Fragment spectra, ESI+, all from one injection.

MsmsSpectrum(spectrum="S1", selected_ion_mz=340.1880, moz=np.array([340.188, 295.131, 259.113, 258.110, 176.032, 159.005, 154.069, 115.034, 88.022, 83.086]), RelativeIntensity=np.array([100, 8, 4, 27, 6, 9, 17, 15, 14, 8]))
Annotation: Likely formula C17H29N3S2 ([M+H]+, ion C17H30N3S2+). It comes off at 609 s.
Peak formulas, by exact mass: 83.086 C6H11+ | 88.022 C3H6NS+ | 115.034 C4H7N2S+ | 154.069 C8H12NS+ | 159.005 C5H7N2S2+ | 176.032 C5H10N3S2+ | 258.110 C11H20N3S2+ | 295.131 C15H23N2S2+ | 340.188 precursor

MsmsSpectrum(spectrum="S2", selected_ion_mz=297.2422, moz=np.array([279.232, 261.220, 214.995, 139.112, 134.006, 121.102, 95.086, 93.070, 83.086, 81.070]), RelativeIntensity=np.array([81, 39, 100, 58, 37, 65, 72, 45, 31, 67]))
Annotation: The ion is C18H33O3+. It comes off at 535 s.
Peak formulas, by exact mass: 81.070 C6H9+ | 83.086 C6H11+ | 93.070 C7H9+ | 95.086 C7H11+ | 121.102 C9H13+ | 139.112 C9H15O+ | 279.232 C18H31O2+

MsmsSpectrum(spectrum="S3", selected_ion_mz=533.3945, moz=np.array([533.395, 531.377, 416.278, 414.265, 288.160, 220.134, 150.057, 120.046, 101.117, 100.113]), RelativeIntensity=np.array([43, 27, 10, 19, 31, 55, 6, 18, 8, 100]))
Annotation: Likely formula C31H52N2O5 ([M+H]+, ion C31H53N2O5+). This scan alone may not settle the call. It comes off at 524 s.
Peak formulas, by exact mass: 100.113 C6H14N+ | 120.046 C7H6NO+ | 220.134 C13H18NO2+ | 288.160 C17H22NO3+ | 533.395 precursor

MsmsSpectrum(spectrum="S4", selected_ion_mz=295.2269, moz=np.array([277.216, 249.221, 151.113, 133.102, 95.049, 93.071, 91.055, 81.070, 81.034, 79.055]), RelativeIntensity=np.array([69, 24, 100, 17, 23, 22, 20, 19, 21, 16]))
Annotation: Likely formula C18H30O3 ([M+H]+, ion C18H31O3+). Likely class: Fatty Acyls. It comes off at 586 s.
Peak formulas, by exact mass: 79.055 C6H7+ | 81.034 C5H5O+ | 81.070 C6H9+ | 91.055 C7H7+ | 93.071 C7H9+ | 95.049 C6H7O+ | 133.102 C10H13+ | 151.113 C10H15O+ | 249.221 C17H29O+ | 277.216 C18H29O2+

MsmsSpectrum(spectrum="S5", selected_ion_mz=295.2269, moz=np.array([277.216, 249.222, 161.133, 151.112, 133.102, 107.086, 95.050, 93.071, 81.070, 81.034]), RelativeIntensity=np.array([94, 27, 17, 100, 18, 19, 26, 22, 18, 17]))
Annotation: Likely formula C18H30O3 ([M+H]+, ion C18H31O3+). Likely class: Fatty Acyls. It comes off at 589 s.
Peak formulas, by exact mass: 81.034 C5H5O+ | 81.070 C6H9+ | 93.071 C7H9+ | 95.050 C6H7O+ | 107.086 C8H11+ | 133.102 C10H13+ | 151.112 C10H15O+ | 161.133 C12H17+ | 249.222 C17H29O+ | 277.216 C18H29O2+

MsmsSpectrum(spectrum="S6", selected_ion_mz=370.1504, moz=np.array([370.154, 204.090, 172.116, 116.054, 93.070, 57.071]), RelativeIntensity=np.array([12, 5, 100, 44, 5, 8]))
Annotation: Likely formula C18H27NO3S2 ([M+H]+, ion C18H28NO3S2+). It comes off at 552 s.
Peak formulas, by exact mass: 93.070 C7H9+ | 172.116 C9H18NS+ | 370.154 precursor

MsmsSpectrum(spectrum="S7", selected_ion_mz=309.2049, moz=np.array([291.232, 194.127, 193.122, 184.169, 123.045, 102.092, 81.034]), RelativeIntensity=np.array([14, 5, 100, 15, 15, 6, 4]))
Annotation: Best ion formula, uncertain: C18H29O4+. The call may need more than this one scan. It comes off at 563 s.
Peak formulas, by exact mass: 81.034 C5H5O+ | 123.045 C7H7O2+ | 193.122 C12H17O2+

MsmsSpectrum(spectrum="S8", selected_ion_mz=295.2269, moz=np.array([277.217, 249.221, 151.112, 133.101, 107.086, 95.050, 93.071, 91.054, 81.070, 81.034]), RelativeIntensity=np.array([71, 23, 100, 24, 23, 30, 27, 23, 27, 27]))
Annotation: Probably FA 18:3;O, C18H30O3, as [M+H]+. It comes off at 598 s.
Peak formulas, by exact mass: 81.034 C5H5O+ | 81.070 C6H9+ | 91.054 C7H7+ | 93.071 C7H9+ | 95.050 C6H7O+ | 107.086 C8H11+ | 133.101 C10H13+ | 151.112 C10H15O+ | 249.221 C17H29O+ | 277.217 C18H29O2+

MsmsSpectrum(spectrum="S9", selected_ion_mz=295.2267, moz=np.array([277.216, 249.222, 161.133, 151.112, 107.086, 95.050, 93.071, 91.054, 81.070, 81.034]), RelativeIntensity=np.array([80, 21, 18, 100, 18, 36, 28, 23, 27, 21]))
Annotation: Likely formula C18H30O3 ([M+H]+, ion C18H31O3+). Likely class: Fatty Acyls. It comes off at 599 s.
Peak formulas, by exact mass: 81.034 C5H5O+ | 81.070 C6H9+ | 91.054 C7H7+ | 93.071 C7H9+ | 95.050 C6H7O+ | 107.086 C8H11+ | 151.112 C10H15O+ | 161.133 C12H17+ | 249.222 C17H29O+ | 277.216 C18H29O2+

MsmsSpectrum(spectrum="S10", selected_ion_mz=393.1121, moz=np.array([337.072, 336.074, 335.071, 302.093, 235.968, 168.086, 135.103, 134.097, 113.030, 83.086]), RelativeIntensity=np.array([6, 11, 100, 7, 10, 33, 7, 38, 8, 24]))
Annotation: Low-mass fragments fit 134.097 C9H12N+, 83.086 C6H11+. It comes off at 609 s.

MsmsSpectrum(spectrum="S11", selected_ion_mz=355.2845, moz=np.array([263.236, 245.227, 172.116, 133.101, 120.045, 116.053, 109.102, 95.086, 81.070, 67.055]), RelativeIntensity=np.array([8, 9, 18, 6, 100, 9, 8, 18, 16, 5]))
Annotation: Best ion formula, uncertain: C21H39O4+. Much of the strong signal is not assigned to this ion. It comes off at 596 s.

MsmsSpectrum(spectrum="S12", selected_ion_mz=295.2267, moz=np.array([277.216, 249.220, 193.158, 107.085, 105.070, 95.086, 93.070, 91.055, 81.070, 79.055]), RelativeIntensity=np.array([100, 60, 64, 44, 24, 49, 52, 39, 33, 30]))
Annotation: Likely formula C18H30O3 ([M+H]+, ion C18H31O3+). It comes off at 578 s.
Peak formulas, by exact mass: 79.055 C6H7+ | 81.070 C6H9+ | 91.055 C7H7+ | 93.070 C7H9+ | 95.086 C7H11+ | 105.070 C8H9+ | 107.085 C8H11+ | 193.158 C13H21O+

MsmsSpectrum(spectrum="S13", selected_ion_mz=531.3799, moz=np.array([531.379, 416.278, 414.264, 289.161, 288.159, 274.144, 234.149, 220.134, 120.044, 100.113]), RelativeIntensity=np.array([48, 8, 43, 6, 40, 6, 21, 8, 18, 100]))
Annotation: Likely formula C31H50N2O5 ([M+H]+, ion C31H51N2O5+). Likely class: Benzene and substituted derivatives. This scan alone may not settle the call. It comes off at 525 s.
Peak formulas, by exact mass: 100.113 C6H14N+ | 120.044 C7H6NO+ | 220.134 C13H18NO2+ | 234.149 C14H20NO2+ | 274.144 C16H20NO3+ | 288.159 C17H22NO3+ | 414.264 C25H36NO4+ | 531.379 precursor

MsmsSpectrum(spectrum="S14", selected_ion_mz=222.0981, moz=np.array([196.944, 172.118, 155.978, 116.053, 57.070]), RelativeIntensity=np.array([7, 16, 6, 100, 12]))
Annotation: Best ion formula, uncertain: C9H20NOS2+. It comes off at 563 s.
Peak formulas, by exact mass: 57.070 C4H9+ | 116.053 C5H10NS+
Possible structures for C9H19NOS2 [M+H]+ (probability): 1-ethoxyethyl N,N-diethylcarbamodithioate, CCOC(C)SC(=S)N(CC)CC 4% | 2-hydroxybutyl N,N-diethylcarbamodithioate, CCC(O)CSC(=S)N(CC)CC 4% | CC(C)CC1NC(C)SC(C)S1=O (in silico) 3% | not listed 89%

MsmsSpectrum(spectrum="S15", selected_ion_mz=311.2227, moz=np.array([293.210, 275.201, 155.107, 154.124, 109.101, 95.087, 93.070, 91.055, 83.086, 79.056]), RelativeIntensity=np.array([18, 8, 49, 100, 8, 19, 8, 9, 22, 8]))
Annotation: Low-mass fragments fit 109.101 C8H13+, 95.087 C7H11+, 93.070 C7H9+, 91.055 C7H7+, 83.086 C6H11+. It comes off at 538 s.

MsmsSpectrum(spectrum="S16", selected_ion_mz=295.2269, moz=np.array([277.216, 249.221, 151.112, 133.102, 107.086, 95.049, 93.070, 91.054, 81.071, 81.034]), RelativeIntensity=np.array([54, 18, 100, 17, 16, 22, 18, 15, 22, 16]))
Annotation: Likely formula C18H30O3 ([M+H]+, ion C18H31O3+). Likely class: Fatty Acyls. It comes off at 585 s.
Peak formulas, by exact mass: 81.034 C5H5O+ | 81.071 C6H9+ | 91.054 C7H7+ | 93.070 C7H9+ | 95.049 C6H7O+ | 107.086 C8H11+ | 133.102 C10H13+ | 151.112 C10H15O+ | 249.221 C17H29O+ | 277.216 C18H29O2+

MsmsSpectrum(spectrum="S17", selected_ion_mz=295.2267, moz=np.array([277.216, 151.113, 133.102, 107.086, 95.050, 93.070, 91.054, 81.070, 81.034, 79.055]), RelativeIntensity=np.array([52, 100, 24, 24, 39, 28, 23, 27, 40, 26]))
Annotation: A weak lead: FA 18:3;O, C18H30O3, [M+H]+. It comes off at 598 s.
Peak formulas, by exact mass: 79.055 C6H7+ | 81.034 C5H5O+ | 81.070 C6H9+ | 91.054 C7H7+ | 93.070 C7H9+ | 95.050 C6H7O+ | 107.086 C8H11+ | 133.102 C10H13+ | 151.113 C10H15O+ | 277.216 C18H29O2+

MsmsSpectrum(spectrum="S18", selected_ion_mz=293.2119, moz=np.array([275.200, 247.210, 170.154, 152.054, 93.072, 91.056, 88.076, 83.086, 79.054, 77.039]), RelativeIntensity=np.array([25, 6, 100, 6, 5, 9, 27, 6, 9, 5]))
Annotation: Best ion formula, uncertain: C18H29O3+. This scan alone may not settle the call. Much of the strong signal is not assigned to this ion. It comes off at 545 s.

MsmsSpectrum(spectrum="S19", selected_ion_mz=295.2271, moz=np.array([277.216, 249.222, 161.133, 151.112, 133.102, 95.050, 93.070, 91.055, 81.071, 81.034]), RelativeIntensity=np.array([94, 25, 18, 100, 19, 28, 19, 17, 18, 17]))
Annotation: Likely formula C18H30O3 ([M+H]+, ion C18H31O3+). Likely class: Fatty Acyls. It comes off at 591 s.
Peak formulas, by exact mass: 81.034 C5H5O+ | 81.071 C6H9+ | 91.055 C7H7+ | 93.070 C7H9+ | 95.050 C6H7O+ | 133.102 C10H13+ | 151.112 C10H15O+ | 161.133 C12H17+ | 249.222 C17H29O+ | 277.216 C18H29O2+

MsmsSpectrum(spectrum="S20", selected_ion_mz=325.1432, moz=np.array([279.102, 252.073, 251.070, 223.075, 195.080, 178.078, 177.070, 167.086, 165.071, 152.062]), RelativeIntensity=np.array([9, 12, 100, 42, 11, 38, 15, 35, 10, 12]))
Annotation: Likely formula C20H20O4 ([M+H]+, ion C20H21O4+). It comes off at 565 s.
Peak formulas, by exact mass: 152.062 C12H8+• | 165.071 C13H9+ | 167.086 C13H11+ | 177.070 C14H9+ | 178.078 C14H10+• | 223.075 C15H11O2+ | 251.070 C16H11O3+ | 279.102 C18H15O3+

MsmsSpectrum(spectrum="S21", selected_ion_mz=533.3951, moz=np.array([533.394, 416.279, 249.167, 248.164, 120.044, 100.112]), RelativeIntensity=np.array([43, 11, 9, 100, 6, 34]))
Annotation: Likely formula C31H52N2O5 ([M+H]+, ion C31H53N2O5+). This scan alone may not settle the call. It comes off at 531 s.
Peak formulas, by exact mass: 100.112 C6H14N+ | 120.044 C7H6NO+ | 248.164 C15H22NO2+ | 416.279 C25H38NO4+ | 533.394 precursor

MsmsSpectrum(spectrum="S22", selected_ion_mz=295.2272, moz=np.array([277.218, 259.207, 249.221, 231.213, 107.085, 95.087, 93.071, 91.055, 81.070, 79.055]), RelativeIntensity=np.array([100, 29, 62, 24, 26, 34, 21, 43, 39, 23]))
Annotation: Likely formula C18H30O3 ([M+H]+, ion C18H31O3+). It comes off at 569 s.
Peak formulas, by exact mass: 79.055 C6H7+ | 81.070 C6H9+ | 91.055 C7H7+ | 93.071 C7H9+ | 95.087 C7H11+ | 107.085 C8H11+ | 231.213 C17H27+ | 259.207 C18H27O+ | 277.218 C18H29O2+

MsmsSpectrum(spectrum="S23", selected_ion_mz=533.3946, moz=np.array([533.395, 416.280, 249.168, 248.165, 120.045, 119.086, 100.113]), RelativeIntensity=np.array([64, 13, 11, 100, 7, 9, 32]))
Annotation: Likely formula C31H52N2O5 ([M+H]+, ion C31H53N2O5+). This scan alone may not settle the call. It comes off at 530 s.
Peak formulas, by exact mass: 100.113 C6H14N+ | 119.086 C9H11+ | 120.045 C7H6NO+ | 248.165 C15H22NO2+ | 416.280 C25H38NO4+ | 533.395 precursor

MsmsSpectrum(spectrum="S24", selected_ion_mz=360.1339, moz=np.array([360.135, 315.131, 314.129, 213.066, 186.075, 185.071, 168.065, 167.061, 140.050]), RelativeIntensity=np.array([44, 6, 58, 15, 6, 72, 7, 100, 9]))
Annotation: [M+H]+ of C21H17N3O3, probably O=C(NC(Cc1ccccc1)C(=O)O)c1nccc2c1[nH]c1ccccc12. It comes off at 530 s.
Peak formulas, by exact mass: 140.050 C10H6N+ | 167.061 C11H7N2+ (piece *c1nccc2c1[nH]c1ccccc12) | 185.071 C11H9N2O+ | 213.066 C12H9N2O2+ | 314.129 C20H16N3O+ | 360.135 precursor
Possible structures for C21H17N3O3 [M+H]+ (probability): O=C(NC(Cc1ccccc1)C(=O)O)c1nccc2c1[nH]c1ccccc12 73% | O=C(NC(Cc1ccccc1)C(=O)O)c1cc2c(cn1)[nH]c1ccccc12 6% | not listed 21%

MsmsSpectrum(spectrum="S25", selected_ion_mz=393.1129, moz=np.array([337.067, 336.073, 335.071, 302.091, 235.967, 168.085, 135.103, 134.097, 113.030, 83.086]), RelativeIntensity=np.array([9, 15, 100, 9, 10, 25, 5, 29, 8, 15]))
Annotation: Low-mass fragments fit 134.097 C9H12N+, 83.086 C6H11+. It comes off at 609 s.

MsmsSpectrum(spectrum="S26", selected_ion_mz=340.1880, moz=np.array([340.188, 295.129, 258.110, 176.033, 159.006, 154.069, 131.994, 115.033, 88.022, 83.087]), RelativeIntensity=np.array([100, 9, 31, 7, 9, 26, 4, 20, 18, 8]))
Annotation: Likely formula C17H29N3S2 ([M+H]+, ion C17H30N3S2+). It comes off at 611 s.
Peak formulas, by exact mass: 88.022 C3H6NS+ | 115.033 C4H7N2S+ | 131.994 C4H6NS2+ | 154.069 C8H12NS+ | 176.033 C5H10N3S2+ | 258.110 C11H20N3S2+ | 340.188 precursor

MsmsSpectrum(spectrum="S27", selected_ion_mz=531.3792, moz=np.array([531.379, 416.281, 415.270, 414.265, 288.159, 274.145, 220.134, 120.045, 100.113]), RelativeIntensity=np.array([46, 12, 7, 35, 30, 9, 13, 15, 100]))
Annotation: Likely formula C31H50N2O5 ([M+H]+, ion C31H51N2O5+). This scan alone may not settle the call. It comes off at 525 s.
Peak formulas, by exact mass: 100.113 C6H14N+ | 120.045 C7H6NO+ | 220.134 C13H18NO2+ | 274.145 C16H20NO3+ | 288.159 C17H22NO3+ | 414.265 C25H36NO4+ | 416.281 C25H38NO4+ | 531.379 precursor

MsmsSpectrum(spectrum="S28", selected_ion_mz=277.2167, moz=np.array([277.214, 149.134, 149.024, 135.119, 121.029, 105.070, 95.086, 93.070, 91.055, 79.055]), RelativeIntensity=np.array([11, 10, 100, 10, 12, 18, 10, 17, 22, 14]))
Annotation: The ion is C18H29O2+. Much of the strong signal is not assigned to this ion. It comes off at 596 s.

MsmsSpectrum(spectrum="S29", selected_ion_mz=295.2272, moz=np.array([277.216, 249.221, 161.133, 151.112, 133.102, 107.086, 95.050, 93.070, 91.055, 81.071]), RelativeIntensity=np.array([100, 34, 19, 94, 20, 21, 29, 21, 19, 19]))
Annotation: Likely formula C18H30O3 ([M+H]+, ion C18H31O3+). Likely class: Fatty Acyls. It comes off at 590 s.
Peak formulas, by exact mass: 81.071 C6H9+ | 91.055 C7H7+ | 93.070 C7H9+ | 95.050 C6H7O+ | 107.086 C8H11+ | 133.102 C10H13+ | 151.112 C10H15O+ | 161.133 C12H17+ | 249.221 C17H29O+ | 277.216 C18H29O2+

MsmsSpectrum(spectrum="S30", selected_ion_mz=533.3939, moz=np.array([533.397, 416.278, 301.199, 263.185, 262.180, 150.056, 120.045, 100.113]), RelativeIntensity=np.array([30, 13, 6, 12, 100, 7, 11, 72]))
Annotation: Likely formula C31H52N2O5 ([M+H]+, ion C31H53N2O5+). This scan alone may not settle the call. It comes off at 536 s.
Peak formulas, by exact mass: 100.113 C6H14N+ | 120.045 C7H6NO+ | 150.056 C8H8NO2+ | 262.180 C16H24NO2+ | 533.397 precursor

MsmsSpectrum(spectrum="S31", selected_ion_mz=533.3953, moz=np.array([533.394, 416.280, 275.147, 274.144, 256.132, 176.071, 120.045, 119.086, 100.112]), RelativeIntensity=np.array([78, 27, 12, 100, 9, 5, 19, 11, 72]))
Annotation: Likely formula C31H52N2O5 ([M+H]+, ion C31H53N2O5+). This scan alone may not settle the call. It comes off at 528 s.
Peak formulas, by exact mass: 100.112 C6H14N+ | 119.086 C9H11+ | 120.045 C7H6NO+ | 176.071 C10H10NO2+ | 274.144 C16H20NO3+ | 416.280 C25H38NO4+ | 533.394 precursor

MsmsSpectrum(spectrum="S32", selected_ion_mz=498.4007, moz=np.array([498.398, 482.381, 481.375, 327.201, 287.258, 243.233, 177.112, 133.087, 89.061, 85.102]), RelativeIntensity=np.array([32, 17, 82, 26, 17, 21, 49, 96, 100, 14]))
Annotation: Tentatively CCCCCCCCCCCOCCOCCOCCOCCOCCOCCOCCO or a related isomer (C25H52O8, [M+NH4]+). Likely class: Organooxygen compounds. It comes off at 607 s.
Peak formulas, by exact mass: 85.102 C6H13+ | 89.061 C4H9O2+ | 133.087 C6H13O3+ | 177.112 C8H17O4+ | 243.233 C15H31O2+ | 327.201 C14H31O8+ | 481.375 C25H53O8+ | 498.398 precursor
Possible structures for C25H52O8 [M+NH4]+ (probability): CCCCCCCCCCCOCCOCCOCCOCCOCCOCCOCCO 54% | not listed 46%

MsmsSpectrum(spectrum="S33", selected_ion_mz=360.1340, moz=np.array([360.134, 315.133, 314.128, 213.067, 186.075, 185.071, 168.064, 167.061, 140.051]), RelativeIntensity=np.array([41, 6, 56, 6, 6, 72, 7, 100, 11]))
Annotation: [M+H]+ of C21H17N3O3, probably O=C(NC(Cc1ccccc1)C(=O)O)c1nccc2c1[nH]c1ccccc12. Likely class: Carboxylic acids and derivatives. It comes off at 530 s.
Peak formulas, by exact mass: 140.051 C10H6N+ | 167.061 C11H7N2+ (piece *c1nccc2c1[nH]c1ccccc12) | 185.071 C11H9N2O+ | 213.067 C12H9N2O2+ | 360.134 precursor
Possible structures for C21H17N3O3 [M+H]+ (probability): O=C(NC(Cc1ccccc1)C(=O)O)c1nccc2c1[nH]c1ccccc12 73% | O=C(NC(Cc1ccccc1)C(=O)O)c1cc2c(cn1)[nH]c1ccccc12 6% | not listed 21%

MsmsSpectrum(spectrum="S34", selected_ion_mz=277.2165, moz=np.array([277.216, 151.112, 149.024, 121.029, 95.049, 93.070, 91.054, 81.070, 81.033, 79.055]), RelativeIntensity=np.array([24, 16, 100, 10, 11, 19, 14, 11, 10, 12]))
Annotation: The ion is C18H29O2+. It comes off at 591 s.
Peak formulas, by exact mass: 79.055 C6H7+ | 81.033 C5H5O+ | 81.070 C6H9+ | 91.054 C7H7+ | 93.070 C7H9+ | 95.049 C6H7O+ | 121.029 C7H5O2+ | 151.112 C10H15O+ | 277.216 precursor

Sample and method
Acquired on: ESI-qQTOF Impact II
Run type: medium control
Method: positive mode UPLC-MS/MS
Extract: ethyl acetate crude extract
Medium: A1
Title: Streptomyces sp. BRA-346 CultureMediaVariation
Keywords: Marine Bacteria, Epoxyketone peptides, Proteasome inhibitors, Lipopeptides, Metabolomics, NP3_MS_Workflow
